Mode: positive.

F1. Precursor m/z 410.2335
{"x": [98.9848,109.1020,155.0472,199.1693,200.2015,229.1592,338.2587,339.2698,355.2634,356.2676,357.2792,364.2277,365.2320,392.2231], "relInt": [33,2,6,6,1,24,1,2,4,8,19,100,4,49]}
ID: Likely formula C25H31NO4 ([M+H]+, ion C25H32NO4+). Elutes at 16.9 min.
Fragment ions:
- 199.1693 C12H23O2+
- 229.1592 C16H21O+
- 364.2277 C24H30NO2+ (loss of CH2O2)
- 392.2231 C25H30NO3+ (loss of H2O)

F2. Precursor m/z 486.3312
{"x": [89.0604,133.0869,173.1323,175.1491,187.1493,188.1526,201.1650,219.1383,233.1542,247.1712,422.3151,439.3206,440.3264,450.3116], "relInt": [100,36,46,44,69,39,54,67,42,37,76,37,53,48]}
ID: Mass differences fit 2 H2O to 450.3116, CH2O2 to 440.3264, CH2O2 + H2O to 422.3151. Fragments with one fitting formula: 133.0869 C6H13O3+, 89.0604 C4H9O2+. Elutes at 17.5 min.

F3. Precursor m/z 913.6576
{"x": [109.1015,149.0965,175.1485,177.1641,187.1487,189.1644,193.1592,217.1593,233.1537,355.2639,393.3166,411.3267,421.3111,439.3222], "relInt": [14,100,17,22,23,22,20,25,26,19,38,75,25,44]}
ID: Fragments with one fitting formula: 109.1015 C8H13+. Elutes at 16.9 min.

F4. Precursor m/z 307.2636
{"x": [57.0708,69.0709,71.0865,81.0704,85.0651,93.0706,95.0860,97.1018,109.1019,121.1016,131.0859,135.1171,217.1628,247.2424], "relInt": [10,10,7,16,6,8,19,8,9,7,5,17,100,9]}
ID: Ion formula C20H35O2+; adduct and structure open. Much of the strong signal is not assigned to this ion. Elutes at 18.0 min.

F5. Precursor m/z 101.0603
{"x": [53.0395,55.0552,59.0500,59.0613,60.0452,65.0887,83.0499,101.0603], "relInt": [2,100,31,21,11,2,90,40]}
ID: Likely 5-valerolactone, O=C1CCCCO1 or a close isomer (C5H8O2, [M+H]+). Elutes at 17.8 min.
Fragment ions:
- 55.0552 C4H7+ (loss of CH2O2)
- 59.0500 C3H7O+ (loss of C2H2O)
- 83.0499 C5H7O+ (loss of H2O)
- 101.0603 precursor
Candidates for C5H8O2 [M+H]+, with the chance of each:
- 5-valerolactone, O=C1CCCCO1 25%
- Gamma-Valerolactone, CC1CCC(=O)O1 4%
- none of these 71%

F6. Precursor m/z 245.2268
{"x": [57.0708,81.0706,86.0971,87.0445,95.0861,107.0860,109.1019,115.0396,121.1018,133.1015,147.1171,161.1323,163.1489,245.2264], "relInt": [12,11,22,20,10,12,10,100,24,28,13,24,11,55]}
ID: Fragments with one fitting formula: 163.1489 C12H19+, 147.1171 C11H15+, 133.1015 C10H13+, 121.1018 C9H13+, 109.1019 C8H13+, 107.0860 C8H11+, 95.0861 C7H11+, 81.0706 C6H9+, 57.0708 C4H9+. Elutes at 18.0 min.

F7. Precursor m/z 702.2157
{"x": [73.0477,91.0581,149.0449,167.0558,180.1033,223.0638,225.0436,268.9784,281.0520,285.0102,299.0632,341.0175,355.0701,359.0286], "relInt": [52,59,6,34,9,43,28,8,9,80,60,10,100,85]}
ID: Reads as siloxane background ion. Elutes at 17.9 min.

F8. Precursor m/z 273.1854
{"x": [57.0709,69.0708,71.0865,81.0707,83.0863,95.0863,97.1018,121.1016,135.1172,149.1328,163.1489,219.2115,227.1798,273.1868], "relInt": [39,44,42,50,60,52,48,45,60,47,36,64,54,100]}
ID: Ion formula probably C18H25O2+. Elutes at 17.0 min.
Fragment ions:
- 57.0709 C4H9+
- 69.0708 C5H9+
- 71.0865 C5H11+
- 81.0707 C6H9+
- 83.0863 C6H11+
- 95.0863 C7H11+
- 97.1018 C7H13+
- 121.1016 C9H13+
- 135.1172 C10H15+
- 149.1328 C11H17+
- 163.1489 C12H19+
- 227.1798 C17H23+ (loss of CH2O2)
- 273.1868 precursor

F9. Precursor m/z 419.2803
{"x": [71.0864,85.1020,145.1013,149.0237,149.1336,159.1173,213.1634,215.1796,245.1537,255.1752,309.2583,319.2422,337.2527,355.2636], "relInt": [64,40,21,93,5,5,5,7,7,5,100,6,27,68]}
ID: [M+H]+ of C25H38O5; best candidate, uncertain: CC(CCC(=O)O)C1CCC2C3CCC4CC(OC=O)CCC4(C)C3CC(=O)C12C. Elutes at 17.2 min.
Fragment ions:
- 71.0864 C5H11+
- 85.1020 C6H13+
- 145.1013 C11H13+
- 149.0237 C8H5O3+
- 149.1336 C11H17+
- 159.1173 C12H15+
- 215.1796 C16H23+
- 245.1537 C16H21O2+
- 255.1752 C18H23O+
- 309.2583 C23H33+
- 319.2422 C24H31+
- 337.2527 C24H33O+ (loss of CH6O4)
- 355.2636 C24H35O2+ (loss of CH2O2 + H2O)
Candidates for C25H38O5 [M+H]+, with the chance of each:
- CC(CCC(=O)O)C1CCC2C3CCC4CC(OC=O)CCC4(C)C3CC(=O)C12C 65%
- none of these 35%

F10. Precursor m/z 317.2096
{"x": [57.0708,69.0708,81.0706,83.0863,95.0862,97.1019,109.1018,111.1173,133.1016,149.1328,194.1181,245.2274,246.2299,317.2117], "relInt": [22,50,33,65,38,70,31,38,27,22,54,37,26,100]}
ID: Tentatively the lipid FA 18:3;O (C18H30O3, [M+Na]+). Another ion of the same compound would help confirm this. Elutes at 18.0 min.
Fragment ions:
- 57.0708 C4H9+
- 69.0708 C5H9+
- 81.0706 C6H9+
- 83.0863 C6H11+
- 95.0862 C7H11+
- 97.1019 C7H13+
- 109.1018 C8H13+
- 111.1173 C8H15+
- 133.1016 C10H13+
- 149.1328 C11H17+
- 317.2117 precursor

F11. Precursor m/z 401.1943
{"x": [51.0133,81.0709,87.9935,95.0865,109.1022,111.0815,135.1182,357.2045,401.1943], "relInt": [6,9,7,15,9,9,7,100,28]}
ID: Likely formula C21H30O6 ([M+Na]+, ion C21H30NaO6+). Elutes at 17.4 min.
Fragment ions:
- 81.0709 C6H9+
- 95.0865 C7H11+
- 109.1022 C8H13+
- 111.0815 C7H11O+
- 135.1182 C10H15+
- 357.2045 C20H30NaO4+ (loss of CO2)
- 401.1943 precursor
Candidates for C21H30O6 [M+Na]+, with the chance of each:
- CCCCCCCCCCC1(C)C=CC(=C2C(=O)OC(CC(=O)O)C2=O)O1 32%
- none of these 68%

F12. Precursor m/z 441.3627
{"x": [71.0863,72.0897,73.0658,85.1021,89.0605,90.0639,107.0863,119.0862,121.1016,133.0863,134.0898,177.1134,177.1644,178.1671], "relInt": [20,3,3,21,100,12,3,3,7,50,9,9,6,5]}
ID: [M+NH4]+ of C22H46O7; a weak lead is CCCCCCCCCCOCCOCCOCCOCCOCCOCCO or something close to it. What was isolated is the M+1 isotope of that ion. Elutes at 17.6 min.

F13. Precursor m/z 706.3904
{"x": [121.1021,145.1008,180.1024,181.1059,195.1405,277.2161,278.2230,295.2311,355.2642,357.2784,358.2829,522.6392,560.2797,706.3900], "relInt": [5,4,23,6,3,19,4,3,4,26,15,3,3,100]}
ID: Likely formula C34H57N3O11 ([M+Na]+, ion C34H57N3NaO11+). Another ion of the same compound would help confirm this. Elutes at 17.0 min.
Fragment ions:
- 121.1021 C9H13+
- 180.1024 C10H14NO2+
- 295.2311 C21H29N+•
- 357.2784 C22H38NaO2+
- 358.2829 C20H37N3NaO+
- 560.2797 C23H43N3NaO11+
- 706.3900 precursor

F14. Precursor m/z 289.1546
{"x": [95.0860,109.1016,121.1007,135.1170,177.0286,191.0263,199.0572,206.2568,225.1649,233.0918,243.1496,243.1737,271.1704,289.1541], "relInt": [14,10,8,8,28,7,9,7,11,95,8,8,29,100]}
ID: [M+Na]+ of C12H27O4P, probably Triisobutyl phosphate, CC(C)COP(=O)(OCC(C)C)OCC(C)C. Elutes at 17.2 min.
Fragment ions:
- 95.0860 C7H11+
- 109.1016 C8H13+
- 135.1170 C10H15+
- 177.0286 C4H11NaO4P+
- 233.0918 C8H19NaO4P+ (loss of C4H8)
- 289.1541 precursor
Candidates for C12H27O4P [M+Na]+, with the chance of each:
- Triisobutyl phosphate, CC(C)COP(=O)(OCC(C)C)OCC(C)C 77%
- none of these 23%

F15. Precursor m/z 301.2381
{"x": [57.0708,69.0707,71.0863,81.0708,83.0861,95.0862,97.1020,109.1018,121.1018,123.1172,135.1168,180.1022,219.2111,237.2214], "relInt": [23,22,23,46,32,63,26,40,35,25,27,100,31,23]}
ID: Likely formula C17H32O4 ([M+H]+, ion C17H33O4+). Elutes at 17.1 min.
Fragment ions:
- 57.0708 C4H9+
- 69.0707 C5H9+
- 71.0863 C5H11+
- 81.0708 C6H9+
- 83.0861 C6H11+
- 95.0862 C7H11+
- 97.1020 C7H13+
- 109.1018 C8H13+
- 121.1018 C9H13+
- 123.1172 C9H15+
- 135.1168 C10H15+
- 219.2111 C16H27+ (loss of CH6O4)
- 237.2214 C16H29O+ (loss of CH2O2 + H2O)
Candidates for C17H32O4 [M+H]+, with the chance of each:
- Heptadecanedioic acid, O=C(O)CCCCCCCCCCCCCCCC(=O)O 46%
- none of these 54%

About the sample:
Sample origin: Mus musculus
Mass spectrometer: Q-Exactive
Study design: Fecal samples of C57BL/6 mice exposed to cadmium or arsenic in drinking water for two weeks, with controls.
Sample: medium: drinking water; time: 2 weeks exposure; strain: C57BL/6; method: nanoLC Q-Exactive positive DDA; material: feces
Study: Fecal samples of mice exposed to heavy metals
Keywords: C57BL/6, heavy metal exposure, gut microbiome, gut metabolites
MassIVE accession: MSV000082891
